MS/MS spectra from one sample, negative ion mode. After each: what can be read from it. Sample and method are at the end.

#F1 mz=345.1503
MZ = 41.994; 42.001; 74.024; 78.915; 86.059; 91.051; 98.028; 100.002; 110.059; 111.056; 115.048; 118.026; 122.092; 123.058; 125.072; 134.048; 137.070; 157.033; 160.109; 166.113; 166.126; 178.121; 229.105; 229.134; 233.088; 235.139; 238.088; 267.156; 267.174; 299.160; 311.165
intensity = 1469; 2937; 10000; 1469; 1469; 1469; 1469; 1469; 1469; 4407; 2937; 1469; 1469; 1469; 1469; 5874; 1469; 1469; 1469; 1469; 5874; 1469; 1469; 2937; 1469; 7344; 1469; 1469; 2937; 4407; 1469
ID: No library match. No formula scored well. By mass alone: 111.056 C5H7N2O-, 74.024 C2H4NO2-. tR 172 s.

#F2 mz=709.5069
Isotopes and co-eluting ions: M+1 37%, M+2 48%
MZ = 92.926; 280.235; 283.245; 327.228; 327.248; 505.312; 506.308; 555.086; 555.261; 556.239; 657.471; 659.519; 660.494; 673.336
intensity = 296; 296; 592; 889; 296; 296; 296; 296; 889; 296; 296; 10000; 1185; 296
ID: Best ion formula, uncertain: C37H75ClN2O6P-. Another ion of the same compound would help confirm this. tR 173 s.

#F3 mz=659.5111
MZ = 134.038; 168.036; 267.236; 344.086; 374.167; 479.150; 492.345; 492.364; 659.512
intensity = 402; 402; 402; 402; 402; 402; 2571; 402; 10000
annotation = -; -; -; -; -; -; C25H51NO6P-; -; C36H72N2O6P- precursor
ID: A weak lead: SM 31:1;O2, C36H73N2O6P, [M-H]-. A better scan would help confirm this. (p = 0.69). tR 173 s.

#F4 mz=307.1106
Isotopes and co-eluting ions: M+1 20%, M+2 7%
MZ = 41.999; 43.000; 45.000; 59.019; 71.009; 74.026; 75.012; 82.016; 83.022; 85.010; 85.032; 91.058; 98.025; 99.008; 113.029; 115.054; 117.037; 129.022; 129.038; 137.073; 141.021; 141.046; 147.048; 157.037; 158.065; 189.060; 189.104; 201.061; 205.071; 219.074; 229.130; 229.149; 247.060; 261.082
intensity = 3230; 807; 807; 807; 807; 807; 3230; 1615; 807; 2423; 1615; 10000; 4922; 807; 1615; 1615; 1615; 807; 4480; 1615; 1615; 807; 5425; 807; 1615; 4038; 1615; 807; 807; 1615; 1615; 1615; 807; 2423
annotation = CNO-; -; -; -; -; C2H4NO2-; -; -; -; -; -; C4H11S-; C4H4NO2-; C4H3O3-; -; C9H7-; C5H9OS-; -; C6H9OS-; C7H9N2O-; -; C9H5N2-; C6H11O2S-; -; C7H12NOS-; C8H13O3S-; C11H13N2O-; C9H13O3S-; -; -; -; -; -; -
ID: Tentatively benzylpenilloic acid, CC1(C)SC(CNC(=O)Cc2ccccc2)NC1C(=O)O (C15H20N2O3S, [M-H]-). A better scan would help confirm this. (p = 0.66). tR 172 s.
Chance of each structure for C15H20N2O3S [M-H]-: 0.66 benzylpenilloic acid, CC1(C)SC(CNC(=O)Cc2ccccc2)NC1C(=O)O; 0.34 not listed

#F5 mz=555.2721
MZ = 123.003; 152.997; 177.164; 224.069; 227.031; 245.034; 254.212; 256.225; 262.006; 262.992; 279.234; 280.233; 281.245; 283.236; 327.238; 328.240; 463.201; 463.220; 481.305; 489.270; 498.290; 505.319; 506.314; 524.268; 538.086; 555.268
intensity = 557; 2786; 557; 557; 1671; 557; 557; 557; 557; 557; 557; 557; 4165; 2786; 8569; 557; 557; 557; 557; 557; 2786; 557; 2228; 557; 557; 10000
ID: Ion formula C28H44O9P-; adduct and structure open. tR 173 s.

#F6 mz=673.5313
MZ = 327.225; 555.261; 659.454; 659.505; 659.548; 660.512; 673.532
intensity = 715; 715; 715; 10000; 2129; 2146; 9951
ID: Best ion formula, uncertain: C37H74N2O6P-. Much of the strong signal is not assigned to this ion. tR 171 s.

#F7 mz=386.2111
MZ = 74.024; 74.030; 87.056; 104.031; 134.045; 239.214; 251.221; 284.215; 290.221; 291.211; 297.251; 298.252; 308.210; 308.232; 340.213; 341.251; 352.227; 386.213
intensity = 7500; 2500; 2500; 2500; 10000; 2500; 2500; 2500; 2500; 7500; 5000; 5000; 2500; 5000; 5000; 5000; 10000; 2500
annotation = C2H4NO2-; -; C3H7N2O-; -; C4H8NO4-; C14H27N2O-; -; -; -; -; -; C16H32N3O2- (loss of C2O2S); -; C17H30N3O2- (loss of CH2O2S); -; -; C18H30N3O4- (loss of H2S); C18H32N3O4S- precursor
ID: C18H32N3O4S-; most likely C18H33N3O4S as [M-H]-. No structure assigned. Likely class: Carboxylic acids and derivatives. A better scan would help confirm this. (p = 0.83). tR 173 s.

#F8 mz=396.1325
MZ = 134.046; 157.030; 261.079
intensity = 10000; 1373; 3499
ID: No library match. Candidate ion formulas, none certain: C15H26NO9S- (score 0.43, explains 94%). tR 171 s.

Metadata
Organism: Homo sapiens
Instrument: ABI Sciex 6600 TripleTOF
Study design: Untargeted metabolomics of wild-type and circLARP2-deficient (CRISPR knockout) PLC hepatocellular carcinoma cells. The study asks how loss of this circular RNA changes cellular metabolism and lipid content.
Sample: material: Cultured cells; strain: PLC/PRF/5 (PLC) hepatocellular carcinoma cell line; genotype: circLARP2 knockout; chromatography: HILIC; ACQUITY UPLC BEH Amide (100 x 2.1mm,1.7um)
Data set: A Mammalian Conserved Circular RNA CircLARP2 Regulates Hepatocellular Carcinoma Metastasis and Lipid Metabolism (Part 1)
